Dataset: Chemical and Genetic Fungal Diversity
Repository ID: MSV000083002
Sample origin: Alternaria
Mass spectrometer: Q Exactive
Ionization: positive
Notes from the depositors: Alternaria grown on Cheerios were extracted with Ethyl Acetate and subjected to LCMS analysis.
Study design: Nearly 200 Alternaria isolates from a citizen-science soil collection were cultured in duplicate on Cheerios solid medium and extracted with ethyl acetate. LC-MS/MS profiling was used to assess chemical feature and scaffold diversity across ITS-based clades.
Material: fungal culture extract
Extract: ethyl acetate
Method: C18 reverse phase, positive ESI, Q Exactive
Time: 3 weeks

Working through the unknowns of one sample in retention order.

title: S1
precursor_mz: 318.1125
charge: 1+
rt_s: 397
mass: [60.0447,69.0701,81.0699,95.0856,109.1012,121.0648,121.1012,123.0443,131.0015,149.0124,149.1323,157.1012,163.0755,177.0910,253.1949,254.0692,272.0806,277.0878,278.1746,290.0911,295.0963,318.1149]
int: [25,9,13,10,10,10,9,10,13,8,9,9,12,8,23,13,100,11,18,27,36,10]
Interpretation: Low-mass fragments fit 123.0443 C7H7O2+, 121.1012 C9H13+, 121.0648 C8H9O+, 109.1012 C8H13+, 95.0856 C7H11+, 81.0699 C6H9+, 69.0701 C5H9+, 60.0447 C2H6NO+.

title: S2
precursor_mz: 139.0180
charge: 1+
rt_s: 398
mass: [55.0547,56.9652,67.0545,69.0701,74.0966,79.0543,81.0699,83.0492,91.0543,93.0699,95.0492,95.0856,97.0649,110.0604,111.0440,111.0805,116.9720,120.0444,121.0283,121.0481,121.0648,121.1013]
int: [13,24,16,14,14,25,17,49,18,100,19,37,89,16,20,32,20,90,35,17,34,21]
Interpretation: Reads as calcium adduct ion (CaC4H7N2O+). A better scan would help confirm this.

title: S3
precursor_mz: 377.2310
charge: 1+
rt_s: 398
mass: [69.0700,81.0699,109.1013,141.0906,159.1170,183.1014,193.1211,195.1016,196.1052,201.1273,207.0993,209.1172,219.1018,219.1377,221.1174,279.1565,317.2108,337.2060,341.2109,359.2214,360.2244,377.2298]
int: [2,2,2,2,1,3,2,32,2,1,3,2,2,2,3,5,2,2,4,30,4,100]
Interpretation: Best ion formula, uncertain: C20H34NaO5+.
Annotated peaks: 69.0700 C5H9+ | 81.0699 C6H9+ | 109.1013 C8H13+ | 141.0906 C8H13O2+ | 159.1170 C12H15+ | 183.1014 C10H15O3+ | 195.1016 C11H15O3+ | 201.1273 C14H17O+ | 207.0993 C10H16NaO3+ | 209.1172 C12H17O3+ | 219.1377 C14H19O2+ | 221.1174 C13H17O3+ | 279.1565 C14H24NaO4+ | 317.2108 C20H29O3+ | 377.2298 C20H34NaO5+ (precursor)

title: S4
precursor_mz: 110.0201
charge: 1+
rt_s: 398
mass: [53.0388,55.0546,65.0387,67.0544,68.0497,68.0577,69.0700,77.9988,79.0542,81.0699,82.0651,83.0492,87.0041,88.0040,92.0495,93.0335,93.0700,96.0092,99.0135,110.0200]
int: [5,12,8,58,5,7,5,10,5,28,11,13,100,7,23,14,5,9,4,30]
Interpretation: Low-mass fragments fit 65.0387 C5H5+.

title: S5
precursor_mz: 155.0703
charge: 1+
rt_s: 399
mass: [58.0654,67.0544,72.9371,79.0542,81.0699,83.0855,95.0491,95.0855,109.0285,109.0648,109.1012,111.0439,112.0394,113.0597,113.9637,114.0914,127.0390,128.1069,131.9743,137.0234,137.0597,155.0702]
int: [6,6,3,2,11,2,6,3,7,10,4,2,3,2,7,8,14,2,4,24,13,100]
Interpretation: Likely formula C8H10O3 ([M+H]+, ion C8H11O3+).
Annotated peaks: 67.0544 C5H7+ | 79.0542 C6H7+ | 81.0699 C6H9+ | 83.0855 C6H11+ | 95.0491 C6H7O+ | 109.0285 C6H5O2+ | 109.0648 C7H9O+ | 111.0439 C6H7O2+ | 113.0597 C6H9O2+ | 127.0390 C6H7O3+ | 137.0597 C8H9O2+ | 155.0702 C8H11O3+ (precursor)

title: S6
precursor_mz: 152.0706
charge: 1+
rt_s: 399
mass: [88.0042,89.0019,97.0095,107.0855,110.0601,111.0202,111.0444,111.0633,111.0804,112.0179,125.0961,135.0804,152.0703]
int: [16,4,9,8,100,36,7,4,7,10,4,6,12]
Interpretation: Likely formula C8H9NO2 ([M+H]+, ion C8H10NO2+).
Annotated peaks: 110.0601 C6H8NO+ | 111.0444 C6H7O2+ | 152.0703 C8H10NO2+ (precursor)
Possible structures for C8H9NO2 [M+H]+ (probability): 0.18 Acetaminophen, CC(=O)Nc1ccc(O)cc1 | 0.08 3-Acetamidophenol, CC(=O)Nc1cccc(O)c1 | 0.74 none of these

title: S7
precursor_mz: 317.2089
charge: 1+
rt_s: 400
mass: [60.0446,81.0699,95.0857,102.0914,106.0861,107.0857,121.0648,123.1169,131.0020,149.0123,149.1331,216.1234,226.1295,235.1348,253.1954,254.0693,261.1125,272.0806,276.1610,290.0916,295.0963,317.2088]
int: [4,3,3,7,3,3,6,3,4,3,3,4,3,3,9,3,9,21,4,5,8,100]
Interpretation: Best ion formula, uncertain: C18H30NaO3+. A better scan would help confirm this.

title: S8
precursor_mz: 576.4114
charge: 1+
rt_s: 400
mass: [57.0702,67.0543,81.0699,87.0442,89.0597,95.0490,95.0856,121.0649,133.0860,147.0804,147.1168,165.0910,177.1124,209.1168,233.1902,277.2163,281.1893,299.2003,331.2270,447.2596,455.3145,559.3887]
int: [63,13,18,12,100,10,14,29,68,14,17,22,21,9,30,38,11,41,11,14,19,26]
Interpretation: [M+NH4]+ of C30H54O9; best candidate, uncertain: Anapoe-X-114, CC(C)(C)CC(C)(C)c1ccc(OCCOCCOCCOCCOCCOCCOCCOCCO)cc1.
Annotated peaks: 57.0702 C4H9+ | 67.0543 C5H7+ | 81.0699 C6H9+ | 87.0442 C4H7O2+ | 89.0597 C4H9O2+ | 95.0490 C6H7O+ | 95.0856 C7H11+ | 121.0649 C8H9O+ | 133.0860 C6H13O3+ | 147.0804 C10H11O+ | 147.1168 C11H15+ | 165.0910 C10H13O2+ | 177.1124 C8H17O4+ | 209.1168 C12H17O3+ | 233.1902 C16H25O+ | 277.2163 C18H29O2+ | 281.1893 C20H25O+ | 299.2003 C20H27O2+ | 447.2596 C22H39O9+
Possible structures for C30H54O9 [M+NH4]+ (probability): 0.50 Anapoe-X-114, CC(C)(C)CC(C)(C)c1ccc(OCCOCCOCCOCCOCCOCCOCCOCCO)cc1 | 0.11 CCCCCCCCc1ccc(OCCOCCOCCOCCOCCOCCOCCOCCO)cc1 | 0.39 none of these

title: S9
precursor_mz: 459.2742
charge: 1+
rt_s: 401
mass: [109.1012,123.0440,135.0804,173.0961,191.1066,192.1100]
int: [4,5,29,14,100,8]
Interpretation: [M+H]+ of C27H38O6; best candidate, uncertain: CCCCOCCOCC(O)COc1ccc(C(C)(C)c2ccc(OCC3CO3)cc2)cc1.
Annotated peaks: 109.1012 C8H13+ | 123.0440 C7H7O2+ | 135.0804 C9H11O+ | 173.0961 C12H13O+ | 191.1066 C12H15O2+
Possible structures for C27H38O6 [M+H]+ (probability): 0.69 CCCCOCCOCC(O)COc1ccc(C(C)(C)c2ccc(OCC3CO3)cc2)cc1 | 0.31 none of these

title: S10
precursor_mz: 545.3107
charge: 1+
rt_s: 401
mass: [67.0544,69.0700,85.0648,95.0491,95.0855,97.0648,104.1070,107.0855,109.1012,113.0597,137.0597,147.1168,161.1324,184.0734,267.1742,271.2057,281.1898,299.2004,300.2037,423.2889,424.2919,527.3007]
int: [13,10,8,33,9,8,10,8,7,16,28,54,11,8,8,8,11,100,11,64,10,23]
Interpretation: Likely formula C31H44O8 ([M+H]+, ion C31H45O8+).
Annotated peaks: 67.0544 C5H7+ | 69.0700 C5H9+ | 85.0648 C5H9O+ | 95.0491 C6H7O+ | 95.0855 C7H11+ | 97.0648 C6H9O+ | 107.0855 C8H11+ | 109.1012 C8H13+ | 113.0597 C6H9O2+ | 137.0597 C8H9O2+ | 147.1168 C11H15+ | 161.1324 C12H17+ | 267.1742 C19H23O+ | 271.2057 C19H27O+ | 281.1898 C20H25O+ | 299.2004 C20H27O2+ | 423.2889 C28H39O3+ | 527.3007 C31H43O7+

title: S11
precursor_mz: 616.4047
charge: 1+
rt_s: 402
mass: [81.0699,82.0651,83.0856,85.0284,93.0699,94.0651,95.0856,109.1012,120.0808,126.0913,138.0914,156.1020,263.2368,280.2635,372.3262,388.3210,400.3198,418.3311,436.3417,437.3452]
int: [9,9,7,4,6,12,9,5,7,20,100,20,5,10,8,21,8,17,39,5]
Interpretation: Likely formula C32H57NO10 ([M+H]+, ion C32H58NO10+).
Annotated peaks: 81.0699 C6H9+ | 82.0651 C5H8N+ | 83.0856 C6H11+ | 85.0284 C4H5O2+ | 93.0699 C7H9+ | 94.0651 C6H8N+ | 95.0856 C7H11+ | 109.1012 C8H13+ | 120.0808 C8H10N+ | 126.0913 C7H12NO+ | 138.0914 C8H12NO+ | 156.1020 C8H14NO2+ | 263.2368 C18H31O+ | 280.2635 C18H34NO+ | 372.3262 C25H42NO+ | 388.3210 C25H42NO2+ | 418.3311 C26H44NO3+ | 436.3417 C26H46NO4+

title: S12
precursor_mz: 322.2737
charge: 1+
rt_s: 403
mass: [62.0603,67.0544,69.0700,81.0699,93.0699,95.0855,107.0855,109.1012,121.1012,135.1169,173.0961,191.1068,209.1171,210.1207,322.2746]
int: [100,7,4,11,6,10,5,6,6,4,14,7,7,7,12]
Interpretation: A weak lead: NAE 18:3, C20H35NO2, [M+H]+.
Annotated peaks: 62.0603 C2H8NO+ | 67.0544 C5H7+ | 69.0700 C5H9+ | 81.0699 C6H9+ | 93.0699 C7H9+ | 95.0855 C7H11+ | 107.0855 C8H11+ | 109.1012 C8H13+ | 121.1012 C9H13+ | 135.1169 C10H15+ | 173.0961 C12H13O+ | 322.2746 C20H36NO2+ (precursor)

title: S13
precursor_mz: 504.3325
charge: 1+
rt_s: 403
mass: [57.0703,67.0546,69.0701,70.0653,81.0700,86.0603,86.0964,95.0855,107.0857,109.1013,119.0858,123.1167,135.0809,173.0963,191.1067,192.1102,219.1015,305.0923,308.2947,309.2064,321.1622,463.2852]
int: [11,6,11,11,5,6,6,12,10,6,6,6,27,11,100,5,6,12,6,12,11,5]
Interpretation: Best ion formula, uncertain: C29H46NO6+.
Annotated peaks: 57.0703 C4H9+ | 67.0546 C5H7+ | 69.0701 C5H9+ | 81.0700 C6H9+ | 95.0855 C7H11+ | 107.0857 C8H11+ | 109.1013 C8H13+ | 119.0858 C9H11+ | 123.1167 C9H15+ | 135.0809 C9H11O+ | 173.0963 C12H13O+ | 191.1067 C12H15O2+ | 219.1015 C13H15O3+ | 308.2947 C20H38NO+ | 309.2064 C18H29O4+

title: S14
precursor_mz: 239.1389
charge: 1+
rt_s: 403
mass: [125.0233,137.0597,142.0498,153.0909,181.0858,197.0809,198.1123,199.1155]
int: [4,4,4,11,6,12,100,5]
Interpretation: Best ion formula, uncertain: C12H19N2O3+.
Annotated peaks: 125.0233 C6H5O3+ | 137.0597 C8H9O2+ | 142.0498 C6H8NO3+ | 153.0909 C9H13O2+ | 181.0858 C10H13O3+ | 198.1123 C10H16NO3+

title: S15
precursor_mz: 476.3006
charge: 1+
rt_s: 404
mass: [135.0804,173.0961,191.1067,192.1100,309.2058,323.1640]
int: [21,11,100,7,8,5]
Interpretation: Likely CCCCOCCOCC(O)COc1ccc(C(C)(C)c2ccc(OCC3CO3)cc2)cc1 (C27H38O6, [M+NH4]+).
Annotated peaks: 135.0804 C9H11O+ | 173.0961 C12H13O+ | 191.1067 C12H15O2+ (piece *C(C)(C)c1ccc(OCC2CO2)cc1) | 309.2058 C18H29O4+ (piece *C(C)(C)c1ccc(OCC(O)COCCOCCCC)cc1)
Possible structures for C27H38O6 [M+NH4]+ (probability): 0.78 CCCCOCCOCC(O)COc1ccc(C(C)(C)c2ccc(OCC3CO3)cc2)cc1 | 0.22 none of these

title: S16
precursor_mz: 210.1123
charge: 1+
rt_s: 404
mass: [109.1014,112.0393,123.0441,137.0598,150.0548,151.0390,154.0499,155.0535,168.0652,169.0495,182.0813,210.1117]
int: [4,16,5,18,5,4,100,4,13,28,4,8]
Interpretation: Likely formula C11H15NO3 ([M+H]+, ion C11H16NO3+).
Annotated peaks: 109.1014 C8H13+ | 112.0393 C5H6NO2+ | 123.0441 C7H7O2+ | 137.0598 C8H9O2+ | 150.0548 C8H8NO2+ | 151.0390 C8H7O3+ | 154.0499 C7H8NO3+ | 168.0652 C8H10NO3+ | 182.0813 C9H12NO3+ | 210.1117 C11H16NO3+ (precursor)

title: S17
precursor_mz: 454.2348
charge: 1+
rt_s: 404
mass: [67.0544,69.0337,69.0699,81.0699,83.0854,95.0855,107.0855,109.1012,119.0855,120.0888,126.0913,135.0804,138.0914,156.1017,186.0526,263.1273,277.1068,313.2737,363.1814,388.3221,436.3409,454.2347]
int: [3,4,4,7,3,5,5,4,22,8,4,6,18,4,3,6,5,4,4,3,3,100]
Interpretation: Best ion formula, uncertain: C25H37KNO4+. This ion alone may not settle the call.
Annotated peaks: 67.0544 C5H7+ | 69.0337 C4H5O+ | 69.0699 C5H9+ | 81.0699 C6H9+ | 83.0854 C6H11+ | 95.0855 C7H11+ | 107.0855 C8H11+ | 109.1012 C8H13+ | 119.0855 C9H11+ | 126.0913 C7H12NO+ | 135.0804 C9H11O+ | 138.0914 C8H12NO+ | 156.1017 C8H14NO2+ | 186.0526 C6H13KNO3+ | 263.1273 C15H19O4+ | 277.1068 C13H20KNO3+• | 363.1814 C18H30KNO4+• | 454.2347 C25H37KNO4+ (precursor)

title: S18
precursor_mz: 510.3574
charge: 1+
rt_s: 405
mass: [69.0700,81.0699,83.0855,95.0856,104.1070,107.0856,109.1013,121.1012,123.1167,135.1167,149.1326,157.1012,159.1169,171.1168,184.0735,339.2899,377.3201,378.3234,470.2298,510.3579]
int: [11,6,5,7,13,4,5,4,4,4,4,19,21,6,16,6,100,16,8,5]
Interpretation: Likely formula C32H47NO4 ([M+H]+, ion C32H48NO4+).
Annotated peaks: 69.0700 C5H9+ | 81.0699 C6H9+ | 83.0855 C6H11+ | 95.0856 C7H11+ | 104.1070 C5H14NO+ | 107.0856 C8H11+ | 109.1013 C8H13+ | 121.1012 C9H13+ | 123.1167 C9H15+ | 135.1167 C10H15+ | 149.1326 C11H17+ | 157.1012 C12H13+ | 159.1169 C12H15+ | 171.1168 C13H15+ | 184.0735 C9H12O4+• | 339.2899 C21H39O3+ | 377.3201 C28H41+ | 510.3579 C32H48NO4+ (precursor)

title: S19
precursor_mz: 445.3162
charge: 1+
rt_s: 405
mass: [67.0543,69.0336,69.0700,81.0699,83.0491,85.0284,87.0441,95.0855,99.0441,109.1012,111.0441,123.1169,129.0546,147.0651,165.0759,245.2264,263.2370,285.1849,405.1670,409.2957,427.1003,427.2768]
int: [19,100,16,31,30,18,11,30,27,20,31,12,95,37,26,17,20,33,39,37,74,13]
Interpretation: A weak lead: FA 18:2 ester of mannitol, C24H44O7, [M+H]+.
Annotated peaks: 67.0543 C5H7+ | 69.0336 C4H5O+ | 69.0700 C5H9+ | 81.0699 C6H9+ | 83.0491 C5H7O+ | 85.0284 C4H5O2+ | 87.0441 C4H7O2+ | 95.0855 C7H11+ | 99.0441 C5H7O2+ | 109.1012 C8H13+ | 111.0441 C6H7O2+ | 123.1169 C9H15+ | 129.0546 C6H9O3+ | 147.0651 C6H11O4+ | 165.0759 C6H13O5+ | 263.2370 C18H31O+ | 409.2957 C24H41O5+

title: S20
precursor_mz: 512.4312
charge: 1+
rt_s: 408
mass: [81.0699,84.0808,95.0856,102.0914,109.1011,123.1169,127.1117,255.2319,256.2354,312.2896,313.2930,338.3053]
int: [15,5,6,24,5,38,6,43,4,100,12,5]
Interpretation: Best ion formula, uncertain: C30H58NO5+.
Annotated peaks: 81.0699 C6H9+ | 95.0856 C7H11+ | 109.1011 C8H13+ | 123.1169 C9H15+ | 127.1117 C8H15O+ | 255.2319 C16H31O2+ | 312.2896 C19H38NO2+ | 338.3053 C21H40NO2+

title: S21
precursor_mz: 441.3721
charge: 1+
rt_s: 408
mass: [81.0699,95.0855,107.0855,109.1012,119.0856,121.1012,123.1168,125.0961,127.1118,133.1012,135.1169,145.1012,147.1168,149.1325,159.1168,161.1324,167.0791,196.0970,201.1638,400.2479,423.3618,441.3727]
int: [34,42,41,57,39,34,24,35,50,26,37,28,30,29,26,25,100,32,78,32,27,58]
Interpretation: The ion is C30H49O2+.
Annotated peaks: 81.0699 C6H9+ | 95.0855 C7H11+ | 107.0855 C8H11+ | 109.1012 C8H13+ | 119.0856 C9H11+ | 121.1012 C9H13+ | 123.1168 C9H15+ | 125.0961 C8H13O+ | 127.1118 C8H15O+ | 133.1012 C10H13+ | 135.1169 C10H15+ | 145.1012 C11H13+ | 147.1168 C11H15+ | 149.1325 C11H17+ | 159.1168 C12H15+ | 161.1324 C12H17+ | 201.1638 C15H21+ | 423.3618 C30H47O+ | 441.3727 C30H49O2+ (precursor)

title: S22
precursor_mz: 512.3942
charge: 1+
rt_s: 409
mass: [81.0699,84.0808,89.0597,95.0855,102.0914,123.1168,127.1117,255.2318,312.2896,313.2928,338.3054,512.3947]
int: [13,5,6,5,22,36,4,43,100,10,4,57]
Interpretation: Likely formula C29H53NO6 ([M+H]+, ion C29H54NO6+).
Annotated peaks: 81.0699 C6H9+ | 84.0808 C5H10N+ | 95.0855 C7H11+ | 102.0914 C5H12NO+ | 123.1168 C9H15+ | 127.1117 C8H15O+ | 255.2318 C16H31O2+ | 312.2896 C19H38NO2+ | 338.3054 C21H40NO2+ | 512.3947 C29H54NO6+ (precursor)
Possible structures for C29H53NO6 [M+H]+ (probability): 0.17 CCCCCCCCCCCCCC(=O)OCCN1C(C)(C)CC(OC(=O)CCC(=O)O)CC1(C)C (in silico) | 0.83 none of these
